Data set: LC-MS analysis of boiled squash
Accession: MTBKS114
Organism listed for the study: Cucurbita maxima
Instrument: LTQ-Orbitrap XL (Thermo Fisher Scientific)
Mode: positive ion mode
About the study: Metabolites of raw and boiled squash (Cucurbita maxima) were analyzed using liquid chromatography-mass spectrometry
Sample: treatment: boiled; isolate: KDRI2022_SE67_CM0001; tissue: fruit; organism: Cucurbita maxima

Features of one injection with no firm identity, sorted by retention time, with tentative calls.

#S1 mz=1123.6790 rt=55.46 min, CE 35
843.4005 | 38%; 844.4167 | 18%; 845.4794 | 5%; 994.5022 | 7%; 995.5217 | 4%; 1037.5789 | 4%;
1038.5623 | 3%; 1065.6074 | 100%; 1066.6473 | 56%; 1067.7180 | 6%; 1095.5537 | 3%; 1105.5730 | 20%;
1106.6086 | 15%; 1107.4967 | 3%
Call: [M+Na]+ of C60H92N8O11; a weak lead is Aureobasidin A, CCC(C)C1NC(=O)C2CCCN2C(=O)C(Cc2ccccc2)N(C)C(=O)C(Cc2ccccc2)NC(=O)C(C(C)C)N(C)C(=O)C(C(C)CC)OC(=O)C(C(C)(C)O)N(C)C(=O)C(CC(C)C)NC(=O)C(C(C)C)N(C)C1=O or something close to it. A better scan would help confirm this. (p = 0.67).
Chance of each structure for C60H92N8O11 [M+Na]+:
14% Aureobasidin A, CCC(C)C1NC(=O)C2CCCN2C(=O)C(Cc2ccccc2)N(C)C(=O)C(Cc2ccccc2)NC(=O)C(C(C)C)N(C)C(=O)C(C(C)CC)OC(=O)C(C(C)(C)O)N(C)C(=O)C(CC(C)C)NC(=O)C(C(C)C)N(C)C1=O
86% other
Peak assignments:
1065.6074 C56H82N8NaO11+ (C4H10 lost)
995.5217 C51H72N8NaO11+

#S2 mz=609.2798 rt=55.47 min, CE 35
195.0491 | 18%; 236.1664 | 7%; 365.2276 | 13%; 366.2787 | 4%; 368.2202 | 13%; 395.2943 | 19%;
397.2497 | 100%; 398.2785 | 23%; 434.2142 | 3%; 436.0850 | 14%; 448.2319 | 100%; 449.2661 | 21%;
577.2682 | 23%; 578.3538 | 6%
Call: [M+H]+ of C33H40N2O9; best candidate, uncertain: Reserpine, COC(=O)C1C2CC3c4[nH]c5cc(OC)ccc5c4CCN3CC2CC(OC(=O)c2cc(OC)c(OC)c(OC)c2)C1OC. A better scan would help confirm this. (p = 0.52).
Chance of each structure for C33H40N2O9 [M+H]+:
52% Reserpine, COC(=O)C1C2CC3c4[nH]c5cc(OC)ccc5c4CCN3CC2CC(OC(=O)c2cc(OC)c(OC)c(OC)c2)C1OC
12% Methoserpidine, COC(=O)C1C2CC3c4[nH]c5ccc(OC)cc5c4CCN3CC2CC(OC(=O)c2cc(OC)c(OC)c(OC)c2)C1OC
36% other
Peak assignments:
448.2319 C24H34NO7+
368.2202 C23H30NO3+
366.2787 C25H36NO+
236.1664 C14H22NO2+
195.0491 C6H11O7+

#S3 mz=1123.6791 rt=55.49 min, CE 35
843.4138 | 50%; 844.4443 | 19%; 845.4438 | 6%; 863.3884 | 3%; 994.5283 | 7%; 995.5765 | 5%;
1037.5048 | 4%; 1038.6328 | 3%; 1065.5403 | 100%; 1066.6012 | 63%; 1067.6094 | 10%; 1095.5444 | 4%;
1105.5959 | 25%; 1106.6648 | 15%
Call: Ion formula probably C60H92N8NaO11+. A better scan would help confirm this. (p = 0.70).
Peak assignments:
1067.6094 C56H84N8NaO11+ (C4H8 lost)
994.5283 C52H73N7NaO11+

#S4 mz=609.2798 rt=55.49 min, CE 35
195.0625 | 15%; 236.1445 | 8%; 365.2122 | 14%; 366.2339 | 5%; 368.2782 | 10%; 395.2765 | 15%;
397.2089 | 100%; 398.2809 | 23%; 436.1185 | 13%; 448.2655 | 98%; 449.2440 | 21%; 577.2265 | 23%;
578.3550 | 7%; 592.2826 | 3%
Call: [M+H]+ of C33H40N2O9; best candidate, uncertain: Reserpine, COC(=O)C1C2CC3c4[nH]c5cc(OC)ccc5c4CCN3CC2CC(OC(=O)c2cc(OC)c(OC)c(OC)c2)C1OC. (p = 0.56).
Chance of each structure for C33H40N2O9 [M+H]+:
56% Reserpine, COC(=O)C1C2CC3c4[nH]c5cc(OC)ccc5c4CCN3CC2CC(OC(=O)c2cc(OC)c(OC)c(OC)c2)C1OC
17% Methoserpidine, COC(=O)C1C2CC3c4[nH]c5ccc(OC)cc5c4CCN3CC2CC(OC(=O)c2cc(OC)c(OC)c(OC)c2)C1OC
27% other
Peak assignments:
365.2122 C24H29O3+
236.1445 C17H18N+
195.0625 C5H11N2O6+

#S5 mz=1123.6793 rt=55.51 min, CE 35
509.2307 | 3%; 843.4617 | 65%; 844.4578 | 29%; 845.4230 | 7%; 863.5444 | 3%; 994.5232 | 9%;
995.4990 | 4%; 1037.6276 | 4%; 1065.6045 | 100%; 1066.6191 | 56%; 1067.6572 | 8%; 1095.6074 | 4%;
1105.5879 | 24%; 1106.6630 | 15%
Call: [M+Na]+ of C60H92N8O11; a weak lead is Aureobasidin A, CCC(C)C1NC(=O)C2CCCN2C(=O)C(Cc2ccccc2)N(C)C(=O)C(Cc2ccccc2)NC(=O)C(C(C)C)N(C)C(=O)C(C(C)CC)OC(=O)C(C(C)(C)O)N(C)C(=O)C(CC(C)C)NC(=O)C(C(C)C)N(C)C1=O or something close to it. A better scan would help confirm this. (p = 0.67).
Chance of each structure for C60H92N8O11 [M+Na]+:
14% Aureobasidin A, CCC(C)C1NC(=O)C2CCCN2C(=O)C(Cc2ccccc2)N(C)C(=O)C(Cc2ccccc2)NC(=O)C(C(C)C)N(C)C(=O)C(C(C)CC)OC(=O)C(C(C)(C)O)N(C)C(=O)C(CC(C)C)NC(=O)C(C(C)C)N(C)C1=O
86% other
Peak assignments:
1066.6191 C57H85N7NaO11+ (C3H7N lost)
1065.6045 C56H82N8NaO11+ (C4H10 lost)
994.5232 C52H73N7NaO11+

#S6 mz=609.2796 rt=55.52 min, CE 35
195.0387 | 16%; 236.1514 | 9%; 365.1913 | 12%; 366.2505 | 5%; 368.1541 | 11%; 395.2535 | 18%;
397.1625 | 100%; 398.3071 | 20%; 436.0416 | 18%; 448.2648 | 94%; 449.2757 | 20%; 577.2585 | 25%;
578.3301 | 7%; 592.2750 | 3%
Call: [M+H]+ of C33H40N2O9; best candidate, uncertain: Reserpine, COC(=O)C1C2CC3c4[nH]c5cc(OC)ccc5c4CCN3CC2CC(OC(=O)c2cc(OC)c(OC)c(OC)c2)C1OC. A better scan would help confirm this. (p = 0.52).
Chance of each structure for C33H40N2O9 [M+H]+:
52% Reserpine, COC(=O)C1C2CC3c4[nH]c5cc(OC)ccc5c4CCN3CC2CC(OC(=O)c2cc(OC)c(OC)c(OC)c2)C1OC
19% Methoserpidine, COC(=O)C1C2CC3c4[nH]c5ccc(OC)cc5c4CCN3CC2CC(OC(=O)c2cc(OC)c(OC)c(OC)c2)C1OC
29% other
Peak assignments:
577.2585 C32H37N2O8+ (CH4O lost)
448.2648 C32H34NO+
395.2535 C21H35N2O5+
195.0387 C8H7N2O4+

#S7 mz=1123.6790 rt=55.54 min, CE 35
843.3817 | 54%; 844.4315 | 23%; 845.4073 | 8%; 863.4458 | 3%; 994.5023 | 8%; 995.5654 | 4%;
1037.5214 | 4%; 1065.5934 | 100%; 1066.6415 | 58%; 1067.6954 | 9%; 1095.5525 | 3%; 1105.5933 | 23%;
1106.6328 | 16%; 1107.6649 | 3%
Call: [M+Na]+ of C60H92N8O11; a weak lead is Aureobasidin A, CCC(C)C1NC(=O)C2CCCN2C(=O)C(Cc2ccccc2)N(C)C(=O)C(Cc2ccccc2)NC(=O)C(C(C)C)N(C)C(=O)C(C(C)CC)OC(=O)C(C(C)(C)O)N(C)C(=O)C(CC(C)C)NC(=O)C(C(C)C)N(C)C1=O or something close to it. A better scan would help confirm this. (p = 0.67).
Chance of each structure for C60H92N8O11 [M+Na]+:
14% Aureobasidin A, CCC(C)C1NC(=O)C2CCCN2C(=O)C(Cc2ccccc2)N(C)C(=O)C(Cc2ccccc2)NC(=O)C(C(C)C)N(C)C(=O)C(C(C)CC)OC(=O)C(C(C)(C)O)N(C)C(=O)C(CC(C)C)NC(=O)C(C(C)C)N(C)C1=O
86% other
Peak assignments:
1066.6415 C59H89N5NaO11+ (CH3N3 lost)
1065.5934 C56H82N8NaO11+ (C4H10 lost)
843.3817 C42H56N6NaO11+

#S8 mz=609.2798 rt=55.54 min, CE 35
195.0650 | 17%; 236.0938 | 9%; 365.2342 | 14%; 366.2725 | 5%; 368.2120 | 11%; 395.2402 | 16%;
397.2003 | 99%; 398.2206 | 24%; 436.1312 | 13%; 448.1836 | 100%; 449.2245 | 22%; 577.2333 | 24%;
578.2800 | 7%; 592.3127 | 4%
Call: [M+H]+ of C33H40N2O9; a weak lead is Reserpine, COC(=O)C1C2CC3c4[nH]c5cc(OC)ccc5c4CCN3CC2CC(OC(=O)c2cc(OC)c(OC)c(OC)c2)C1OC or something close to it. A better scan would help confirm this. (p = 0.67).
Chance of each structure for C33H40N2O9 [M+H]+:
35% Reserpine, COC(=O)C1C2CC3c4[nH]c5cc(OC)ccc5c4CCN3CC2CC(OC(=O)c2cc(OC)c(OC)c(OC)c2)C1OC
9% Methoserpidine, COC(=O)C1C2CC3c4[nH]c5ccc(OC)cc5c4CCN3CC2CC(OC(=O)c2cc(OC)c(OC)c(OC)c2)C1OC
56% other
Peak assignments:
365.2342 C21H33O5+
195.0650 C10H11O4+

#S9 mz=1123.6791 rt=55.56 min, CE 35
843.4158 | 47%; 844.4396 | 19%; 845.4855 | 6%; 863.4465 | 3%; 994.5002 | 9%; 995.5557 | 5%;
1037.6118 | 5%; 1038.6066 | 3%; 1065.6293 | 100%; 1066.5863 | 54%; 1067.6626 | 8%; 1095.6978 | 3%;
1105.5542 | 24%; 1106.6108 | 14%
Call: [M+Na]+ of C60H92N8O11; a weak lead is Aureobasidin A, CCC(C)C1NC(=O)C2CCCN2C(=O)C(Cc2ccccc2)N(C)C(=O)C(Cc2ccccc2)NC(=O)C(C(C)C)N(C)C(=O)C(C(C)CC)OC(=O)C(C(C)(C)O)N(C)C(=O)C(CC(C)C)NC(=O)C(C(C)C)N(C)C1=O or something close to it. (p = 0.62).
Chance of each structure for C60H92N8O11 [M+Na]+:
62% Aureobasidin A, CCC(C)C1NC(=O)C2CCCN2C(=O)C(Cc2ccccc2)N(C)C(=O)C(Cc2ccccc2)NC(=O)C(C(C)C)N(C)C(=O)C(C(C)CC)OC(=O)C(C(C)(C)O)N(C)C(=O)C(CC(C)C)NC(=O)C(C(C)C)N(C)C1=O
38% other

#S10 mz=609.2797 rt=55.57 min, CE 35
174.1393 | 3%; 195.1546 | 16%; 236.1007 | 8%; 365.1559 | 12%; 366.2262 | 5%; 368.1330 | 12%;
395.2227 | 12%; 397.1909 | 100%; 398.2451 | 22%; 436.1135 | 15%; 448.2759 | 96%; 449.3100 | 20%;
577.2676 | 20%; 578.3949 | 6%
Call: [M+H]+ of C33H40N2O9; probably Reserpine, COC(=O)C1C2CC3c4[nH]c5cc(OC)ccc5c4CCN3CC2CC(OC(=O)c2cc(OC)c(OC)c(OC)c2)C1OC or a near isomer. A better scan would help confirm this. (p = 0.80).
Chance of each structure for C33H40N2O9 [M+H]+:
40% Reserpine, COC(=O)C1C2CC3c4[nH]c5cc(OC)ccc5c4CCN3CC2CC(OC(=O)c2cc(OC)c(OC)c(OC)c2)C1OC
14% Methoserpidine, COC(=O)C1C2CC3c4[nH]c5ccc(OC)cc5c4CCN3CC2CC(OC(=O)c2cc(OC)c(OC)c(OC)c2)C1OC
46% other
Peak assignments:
397.1909 C26H25N2O2+
395.2227 C25H31O4+
368.1330 C17H22NO8+
366.2262 C20H32NO5+

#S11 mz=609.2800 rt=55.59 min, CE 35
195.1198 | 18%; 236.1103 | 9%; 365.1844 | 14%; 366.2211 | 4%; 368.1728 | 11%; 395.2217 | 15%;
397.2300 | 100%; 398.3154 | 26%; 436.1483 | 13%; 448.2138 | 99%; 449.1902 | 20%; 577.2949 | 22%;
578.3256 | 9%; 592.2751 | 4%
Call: [M+H]+ of C33H40N2O9; best candidate, uncertain: Reserpine, COC(=O)C1C2CC3c4[nH]c5cc(OC)ccc5c4CCN3CC2CC(OC(=O)c2cc(OC)c(OC)c(OC)c2)C1OC. A better scan would help confirm this. (p = 0.57).
Chance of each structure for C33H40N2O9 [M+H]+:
57% Reserpine, COC(=O)C1C2CC3c4[nH]c5cc(OC)ccc5c4CCN3CC2CC(OC(=O)c2cc(OC)c(OC)c(OC)c2)C1OC
10% Methoserpidine, COC(=O)C1C2CC3c4[nH]c5ccc(OC)cc5c4CCN3CC2CC(OC(=O)c2cc(OC)c(OC)c(OC)c2)C1OC
33% other
Peak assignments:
449.1902 C22H29N2O8+
448.2138 C27H30NO5+
395.2217 C25H31O4+
366.2211 C27H28N+
365.1844 C22H25N2O3+

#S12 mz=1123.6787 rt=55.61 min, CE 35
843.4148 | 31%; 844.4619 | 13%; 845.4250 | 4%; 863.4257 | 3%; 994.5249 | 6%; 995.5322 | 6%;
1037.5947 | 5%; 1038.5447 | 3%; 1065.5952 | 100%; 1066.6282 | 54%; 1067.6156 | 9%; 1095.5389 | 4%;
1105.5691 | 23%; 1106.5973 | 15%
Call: [M+Na]+ of C60H92N8O11; a weak lead is Aureobasidin A, CCC(C)C1NC(=O)C2CCCN2C(=O)C(Cc2ccccc2)N(C)C(=O)C(Cc2ccccc2)NC(=O)C(C(C)C)N(C)C(=O)C(C(C)CC)OC(=O)C(C(C)(C)O)N(C)C(=O)C(CC(C)C)NC(=O)C(C(C)C)N(C)C1=O or something close to it. A better scan would help confirm this. (p = 0.67).
Chance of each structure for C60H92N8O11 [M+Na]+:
14% Aureobasidin A, CCC(C)C1NC(=O)C2CCCN2C(=O)C(Cc2ccccc2)N(C)C(=O)C(Cc2ccccc2)NC(=O)C(C(C)C)N(C)C(=O)C(C(C)CC)OC(=O)C(C(C)(C)O)N(C)C(=O)C(CC(C)C)NC(=O)C(C(C)C)N(C)C1=O
86% other
Peak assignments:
1067.6156 C56H84N8NaO11+ (C4H8 lost)
1066.6282 C57H85N7NaO11+ (C3H7N lost)
1065.5952 C56H82N8NaO11+ (C4H10 lost)
994.5249 C52H73N7NaO11+

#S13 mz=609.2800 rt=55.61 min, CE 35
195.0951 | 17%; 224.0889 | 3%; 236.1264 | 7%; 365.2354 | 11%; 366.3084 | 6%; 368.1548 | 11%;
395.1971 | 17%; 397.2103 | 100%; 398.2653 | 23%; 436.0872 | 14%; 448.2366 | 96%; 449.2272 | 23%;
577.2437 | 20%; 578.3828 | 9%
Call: [M+H]+ of C33H40N2O9; best candidate, uncertain: Reserpine, COC(=O)C1C2CC3c4[nH]c5cc(OC)ccc5c4CCN3CC2CC(OC(=O)c2cc(OC)c(OC)c(OC)c2)C1OC. Class: Corynanthean-type alkaloids. (p = 0.56).
Chance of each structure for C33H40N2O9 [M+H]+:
56% Reserpine, COC(=O)C1C2CC3c4[nH]c5cc(OC)ccc5c4CCN3CC2CC(OC(=O)c2cc(OC)c(OC)c(OC)c2)C1OC
23% Methoserpidine, COC(=O)C1C2CC3c4[nH]c5ccc(OC)cc5c4CCN3CC2CC(OC(=O)c2cc(OC)c(OC)c(OC)c2)C1OC
21% other
Peak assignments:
449.2272 C23H33N2O7+
397.2103 C23H29N2O4+
236.1264 C13H18NO3+

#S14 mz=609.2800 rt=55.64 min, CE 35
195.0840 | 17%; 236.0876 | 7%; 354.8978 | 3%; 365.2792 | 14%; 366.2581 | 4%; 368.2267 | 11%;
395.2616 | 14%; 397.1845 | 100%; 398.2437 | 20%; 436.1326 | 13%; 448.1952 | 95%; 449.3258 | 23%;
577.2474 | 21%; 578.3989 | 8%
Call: C33H41N2O9+; most likely C33H40N2O9 as [M+H]+. No structure assigned. A better scan would help confirm this. (p = 0.70).
Chance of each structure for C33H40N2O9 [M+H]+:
29% Methoserpidine, COC(=O)C1C2CC3c4[nH]c5ccc(OC)cc5c4CCN3CC2CC(OC(=O)c2cc(OC)c(OC)c(OC)c2)C1OC
7% Reserpine, COC(=O)C1C2CC3c4[nH]c5cc(OC)ccc5c4CCN3CC2CC(OC(=O)c2cc(OC)c(OC)c(OC)c2)C1OC
64% other
Peak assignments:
397.1845 C20H29O8+

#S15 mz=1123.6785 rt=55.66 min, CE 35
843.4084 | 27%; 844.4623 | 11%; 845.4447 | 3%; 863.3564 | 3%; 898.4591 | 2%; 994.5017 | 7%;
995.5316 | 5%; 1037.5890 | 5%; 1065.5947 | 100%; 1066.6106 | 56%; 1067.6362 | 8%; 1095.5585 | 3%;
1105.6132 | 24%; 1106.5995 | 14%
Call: [M+Na]+ of C60H92N8O11; a weak lead is Aureobasidin A, CCC(C)C1NC(=O)C2CCCN2C(=O)C(Cc2ccccc2)N(C)C(=O)C(Cc2ccccc2)NC(=O)C(C(C)C)N(C)C(=O)C(C(C)CC)OC(=O)C(C(C)(C)O)N(C)C(=O)C(CC(C)C)NC(=O)C(C(C)C)N(C)C1=O or something close to it. A better scan would help confirm this. (p = 0.67).
Chance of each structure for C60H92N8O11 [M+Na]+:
14% Aureobasidin A, CCC(C)C1NC(=O)C2CCCN2C(=O)C(Cc2ccccc2)N(C)C(=O)C(Cc2ccccc2)NC(=O)C(C(C)C)N(C)C(=O)C(C(C)CC)OC(=O)C(C(C)(C)O)N(C)C(=O)C(CC(C)C)NC(=O)C(C(C)C)N(C)C1=O
86% other
Peak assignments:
1065.5947 C56H82N8NaO11+ (C4H10 lost)
1037.5890 C56H82N6NaO11+ (C4H10N2 lost)

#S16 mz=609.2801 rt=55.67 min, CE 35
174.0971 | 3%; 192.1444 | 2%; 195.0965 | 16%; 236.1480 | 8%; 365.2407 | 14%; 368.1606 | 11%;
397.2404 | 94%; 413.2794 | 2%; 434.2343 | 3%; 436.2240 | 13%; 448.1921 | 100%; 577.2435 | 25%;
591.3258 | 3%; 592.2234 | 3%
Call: Ion formula probably C33H41N2O9+. A better scan would help confirm this. (p = 0.69).
Chance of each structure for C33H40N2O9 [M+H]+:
29% Methoserpidine, COC(=O)C1C2CC3c4[nH]c5ccc(OC)cc5c4CCN3CC2CC(OC(=O)c2cc(OC)c(OC)c(OC)c2)C1OC
7% Reserpine, COC(=O)C1C2CC3c4[nH]c5cc(OC)ccc5c4CCN3CC2CC(OC(=O)c2cc(OC)c(OC)c(OC)c2)C1OC
64% other
Peak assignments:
448.1921 C30H26NO3+
236.1480 C10H22NO5+
195.0965 C6H15N2O5+

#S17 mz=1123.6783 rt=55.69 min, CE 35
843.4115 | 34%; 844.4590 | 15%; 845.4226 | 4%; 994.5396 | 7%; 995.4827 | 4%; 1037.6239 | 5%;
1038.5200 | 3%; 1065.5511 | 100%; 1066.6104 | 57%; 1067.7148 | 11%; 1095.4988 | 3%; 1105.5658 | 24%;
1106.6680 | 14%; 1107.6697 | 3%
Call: Ion formula probably C60H92N8NaO11+. A better scan would help confirm this. Much of the strong signal is not assigned to this ion.

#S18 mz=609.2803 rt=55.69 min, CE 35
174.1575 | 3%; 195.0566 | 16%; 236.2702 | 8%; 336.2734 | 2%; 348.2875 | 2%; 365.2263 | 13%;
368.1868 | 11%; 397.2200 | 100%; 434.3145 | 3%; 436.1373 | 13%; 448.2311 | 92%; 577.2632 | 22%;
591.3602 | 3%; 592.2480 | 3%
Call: Ion formula probably C33H41N2O9+. Class: Corynanthean-type alkaloids. (p = 0.64).
Peak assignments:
436.1373 C24H22NO7+
368.1868 C22H26NO4+
195.0566 C12H7N2O+

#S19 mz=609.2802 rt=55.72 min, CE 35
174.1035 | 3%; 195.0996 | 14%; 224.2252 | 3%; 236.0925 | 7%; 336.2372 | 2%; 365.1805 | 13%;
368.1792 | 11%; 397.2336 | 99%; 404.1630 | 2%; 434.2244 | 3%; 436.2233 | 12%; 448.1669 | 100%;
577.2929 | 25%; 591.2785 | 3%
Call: [M+H]+ of C33H40N2O9; a weak lead is Reserpine, COC(=O)C1C2CC3c4[nH]c5cc(OC)ccc5c4CCN3CC2CC(OC(=O)c2cc(OC)c(OC)c(OC)c2)C1OC or something close to it. A better scan would help confirm this. (p = 0.68).
Chance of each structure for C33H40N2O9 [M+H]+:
35% Reserpine, COC(=O)C1C2CC3c4[nH]c5cc(OC)ccc5c4CCN3CC2CC(OC(=O)c2cc(OC)c(OC)c(OC)c2)C1OC
9% Methoserpidine, COC(=O)C1C2CC3c4[nH]c5ccc(OC)cc5c4CCN3CC2CC(OC(=O)c2cc(OC)c(OC)c(OC)c2)C1OC
56% other
Peak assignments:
365.1805 C16H29O9+
236.0925 C12H14NO4+

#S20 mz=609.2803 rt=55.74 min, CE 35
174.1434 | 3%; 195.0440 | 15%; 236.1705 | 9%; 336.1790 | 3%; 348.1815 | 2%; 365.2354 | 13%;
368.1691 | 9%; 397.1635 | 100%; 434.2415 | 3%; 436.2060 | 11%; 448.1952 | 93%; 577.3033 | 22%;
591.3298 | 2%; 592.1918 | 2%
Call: [M+H]+ of C33H40N2O9; best candidate, uncertain: Reserpine, COC(=O)C1C2CC3c4[nH]c5cc(OC)ccc5c4CCN3CC2CC(OC(=O)c2cc(OC)c(OC)c(OC)c2)C1OC. (p = 0.54).
Chance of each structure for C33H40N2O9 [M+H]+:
54% Reserpine, COC(=O)C1C2CC3c4[nH]c5cc(OC)ccc5c4CCN3CC2CC(OC(=O)c2cc(OC)c(OC)c(OC)c2)C1OC
6% Methoserpidine, COC(=O)C1C2CC3c4[nH]c5ccc(OC)cc5c4CCN3CC2CC(OC(=O)c2cc(OC)c(OC)c(OC)c2)C1OC
40% other
Peak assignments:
368.1691 C18H26NO7+
195.0440 C13H7O2+

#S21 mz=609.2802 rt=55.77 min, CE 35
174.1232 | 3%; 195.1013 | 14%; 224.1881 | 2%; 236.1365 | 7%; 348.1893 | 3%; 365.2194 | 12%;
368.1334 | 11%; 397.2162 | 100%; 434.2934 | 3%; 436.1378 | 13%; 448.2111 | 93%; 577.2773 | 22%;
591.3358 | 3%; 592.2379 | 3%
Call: [M+H]+ of C33H40N2O9; a weak lead is Reserpine, COC(=O)C1C2CC3c4[nH]c5cc(OC)ccc5c4CCN3CC2CC(OC(=O)c2cc(OC)c(OC)c(OC)c2)C1OC or something close to it. (p = 0.67).
Chance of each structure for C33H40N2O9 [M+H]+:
44% Reserpine, COC(=O)C1C2CC3c4[nH]c5cc(OC)ccc5c4CCN3CC2CC(OC(=O)c2cc(OC)c(OC)c(OC)c2)C1OC
10% Methoserpidine, COC(=O)C1C2CC3c4[nH]c5ccc(OC)cc5c4CCN3CC2CC(OC(=O)c2cc(OC)c(OC)c(OC)c2)C1OC
46% other
Peak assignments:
448.2111 C27H30NO5+
436.1378 C24H22NO7+
368.1334 C17H22NO8+
195.1013 C11H15O3+

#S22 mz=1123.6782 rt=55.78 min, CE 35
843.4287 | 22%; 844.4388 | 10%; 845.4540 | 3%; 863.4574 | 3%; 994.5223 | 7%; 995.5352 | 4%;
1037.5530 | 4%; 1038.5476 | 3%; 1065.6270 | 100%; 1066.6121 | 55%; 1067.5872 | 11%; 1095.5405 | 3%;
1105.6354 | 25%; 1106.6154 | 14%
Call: Ion formula probably C60H92N8NaO11+. (p = 0.62).
Chance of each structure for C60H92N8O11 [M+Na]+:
30% Aureobasidin A, CCC(C)C1NC(=O)C2CCCN2C(=O)C(Cc2ccccc2)N(C)C(=O)C(Cc2ccccc2)NC(=O)C(C(C)C)N(C)C(=O)C(C(C)CC)OC(=O)C(C(C)(C)O)N(C)C(=O)C(CC(C)C)NC(=O)C(C(C)C)N(C)C1=O
70% other
Peak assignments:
1066.6121 C57H85N7NaO11+ (C3H7N lost)
994.5223 C52H73N7NaO11+

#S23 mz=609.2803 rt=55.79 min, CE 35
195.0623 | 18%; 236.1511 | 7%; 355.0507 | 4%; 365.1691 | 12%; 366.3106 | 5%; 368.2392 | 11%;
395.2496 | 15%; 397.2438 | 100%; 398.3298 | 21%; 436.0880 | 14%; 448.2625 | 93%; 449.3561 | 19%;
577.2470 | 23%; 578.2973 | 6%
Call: Ion formula probably C33H41N2O9+. A better scan would help confirm this.

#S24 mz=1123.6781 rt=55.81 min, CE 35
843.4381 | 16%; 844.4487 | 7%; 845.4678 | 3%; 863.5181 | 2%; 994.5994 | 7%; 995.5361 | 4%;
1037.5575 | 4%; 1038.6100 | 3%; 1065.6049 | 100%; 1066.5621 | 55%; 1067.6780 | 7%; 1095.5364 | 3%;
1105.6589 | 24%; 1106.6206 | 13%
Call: [M+Na]+ of C60H92N8O11; a weak lead is Aureobasidin A, CCC(C)C1NC(=O)C2CCCN2C(=O)C(Cc2ccccc2)N(C)C(=O)C(Cc2ccccc2)NC(=O)C(C(C)C)N(C)C(=O)C(C(C)CC)OC(=O)C(C(C)(C)O)N(C)C(=O)C(CC(C)C)NC(=O)C(C(C)C)N(C)C1=O or something close to it. A better scan would help confirm this. (p = 0.68).
Chance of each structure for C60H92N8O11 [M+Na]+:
68% Aureobasidin A, CCC(C)C1NC(=O)C2CCCN2C(=O)C(Cc2ccccc2)N(C)C(=O)C(Cc2ccccc2)NC(=O)C(C(C)C)N(C)C(=O)C(C(C)CC)OC(=O)C(C(C)(C)O)N(C)C(=O)C(CC(C)C)NC(=O)C(C(C)C)N(C)C1=O
32% other
Peak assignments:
1105.6589 C60H90N8NaO10+ (H2O lost)
1065.6049 C56H82N8NaO11+ (C4H10 lost)

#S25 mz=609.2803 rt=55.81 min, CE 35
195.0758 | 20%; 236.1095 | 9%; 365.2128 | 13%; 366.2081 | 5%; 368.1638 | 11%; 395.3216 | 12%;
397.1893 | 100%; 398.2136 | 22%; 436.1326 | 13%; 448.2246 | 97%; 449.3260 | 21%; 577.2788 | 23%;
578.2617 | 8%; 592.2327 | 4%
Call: [M+H]+ of C33H40N2O9; best candidate, uncertain: Reserpine, COC(=O)C1C2CC3c4[nH]c5cc(OC)ccc5c4CCN3CC2CC(OC(=O)c2cc(OC)c(OC)c(OC)c2)C1OC. A better scan would help confirm this. (p = 0.56).
Chance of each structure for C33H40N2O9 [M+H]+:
56% Reserpine, COC(=O)C1C2CC3c4[nH]c5cc(OC)ccc5c4CCN3CC2CC(OC(=O)c2cc(OC)c(OC)c(OC)c2)C1OC
10% Methoserpidine, COC(=O)C1C2CC3c4[nH]c5ccc(OC)cc5c4CCN3CC2CC(OC(=O)c2cc(OC)c(OC)c(OC)c2)C1OC
34% other
Peak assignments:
368.1638 C25H22NO2+
366.2081 C23H28NO3+
365.2128 C24H29O3+
195.0758 C9H11N2O3+

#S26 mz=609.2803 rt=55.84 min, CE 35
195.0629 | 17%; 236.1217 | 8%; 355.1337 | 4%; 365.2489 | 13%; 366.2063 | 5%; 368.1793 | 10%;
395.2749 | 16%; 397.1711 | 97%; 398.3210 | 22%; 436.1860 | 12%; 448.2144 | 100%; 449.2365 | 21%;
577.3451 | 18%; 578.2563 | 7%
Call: [M+H]+ of C33H40N2O9; best candidate, uncertain: Reserpine, COC(=O)C1C2CC3c4[nH]c5cc(OC)ccc5c4CCN3CC2CC(OC(=O)c2cc(OC)c(OC)c(OC)c2)C1OC. A better scan would help confirm this. (p = 0.54).
Chance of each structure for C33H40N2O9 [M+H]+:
54% Reserpine, COC(=O)C1C2CC3c4[nH]c5cc(OC)ccc5c4CCN3CC2CC(OC(=O)c2cc(OC)c(OC)c(OC)c2)C1OC
9% Methoserpidine, COC(=O)C1C2CC3c4[nH]c5ccc(OC)cc5c4CCN3CC2CC(OC(=O)c2cc(OC)c(OC)c(OC)c2)C1OC
37% other
Peak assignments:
395.2749 C30H35+
366.2063 C23H28NO3+
365.2489 C25H33O2+
355.1337 C24H19O3+
195.0629 C5H11N2O6+

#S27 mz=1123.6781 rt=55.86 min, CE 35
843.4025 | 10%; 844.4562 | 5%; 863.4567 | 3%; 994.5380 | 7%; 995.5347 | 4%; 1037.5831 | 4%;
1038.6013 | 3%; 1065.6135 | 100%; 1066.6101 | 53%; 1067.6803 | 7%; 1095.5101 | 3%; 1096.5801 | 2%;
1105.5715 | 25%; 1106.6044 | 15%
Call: [M+Na]+ of C60H92N8O11; a weak lead is Aureobasidin A, CCC(C)C1NC(=O)C2CCCN2C(=O)C(Cc2ccccc2)N(C)C(=O)C(Cc2ccccc2)NC(=O)C(C(C)C)N(C)C(=O)C(C(C)CC)OC(=O)C(C(C)(C)O)N(C)C(=O)C(CC(C)C)NC(=O)C(C(C)C)N(C)C1=O or something close to it. A better scan would help confirm this. (p = 0.68).
Chance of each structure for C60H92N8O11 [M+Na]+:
68% Aureobasidin A, CCC(C)C1NC(=O)C2CCCN2C(=O)C(Cc2ccccc2)N(C)C(=O)C(Cc2ccccc2)NC(=O)C(C(C)C)N(C)C(=O)C(C(C)CC)OC(=O)C(C(C)(C)O)N(C)C(=O)C(CC(C)C)NC(=O)C(C(C)C)N(C)C1=O
32% other

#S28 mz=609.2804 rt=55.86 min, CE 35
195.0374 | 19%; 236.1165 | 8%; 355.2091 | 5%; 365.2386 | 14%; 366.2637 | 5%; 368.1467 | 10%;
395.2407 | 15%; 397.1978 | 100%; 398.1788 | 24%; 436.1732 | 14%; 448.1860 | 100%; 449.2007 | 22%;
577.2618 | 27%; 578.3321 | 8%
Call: [M+H]+ of C33H40N2O9; best candidate, uncertain: Reserpine, COC(=O)C1C2CC3c4[nH]c5cc(OC)ccc5c4CCN3CC2CC(OC(=O)c2cc(OC)c(OC)c(OC)c2)C1OC. A better scan would help confirm this. (p = 0.50).
Chance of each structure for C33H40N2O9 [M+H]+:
50% Reserpine, COC(=O)C1C2CC3c4[nH]c5cc(OC)ccc5c4CCN3CC2CC(OC(=O)c2cc(OC)c(OC)c(OC)c2)C1OC
9% Methoserpidine, COC(=O)C1C2CC3c4[nH]c5ccc(OC)cc5c4CCN3CC2CC(OC(=O)c2cc(OC)c(OC)c(OC)c2)C1OC
41% other
Peak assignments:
436.1732 C25H26NO6+

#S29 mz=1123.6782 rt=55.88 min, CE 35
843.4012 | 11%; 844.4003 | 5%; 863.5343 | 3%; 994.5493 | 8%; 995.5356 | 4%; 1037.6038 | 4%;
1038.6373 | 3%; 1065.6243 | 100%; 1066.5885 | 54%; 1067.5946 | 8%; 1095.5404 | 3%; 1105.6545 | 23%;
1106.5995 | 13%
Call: [M+Na]+ of C60H92N8O11; a weak lead is Aureobasidin A, CCC(C)C1NC(=O)C2CCCN2C(=O)C(Cc2ccccc2)N(C)C(=O)C(Cc2ccccc2)NC(=O)C(C(C)C)N(C)C(=O)C(C(C)CC)OC(=O)C(C(C)(C)O)N(C)C(=O)C(CC(C)C)NC(=O)C(C(C)C)N(C)C1=O or something close to it. A better scan would help confirm this. (p = 0.68).
Chance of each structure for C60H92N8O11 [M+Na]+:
68% Aureobasidin A, CCC(C)C1NC(=O)C2CCCN2C(=O)C(Cc2ccccc2)N(C)C(=O)C(Cc2ccccc2)NC(=O)C(C(C)C)N(C)C(=O)C(C(C)CC)OC(=O)C(C(C)(C)O)N(C)C(=O)C(CC(C)C)NC(=O)C(C(C)C)N(C)C1=O
32% other
Peak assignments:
1065.6243 C58H86N6NaO11+ (C2H6N2 lost)
994.5493 C54H77N5NaO11+
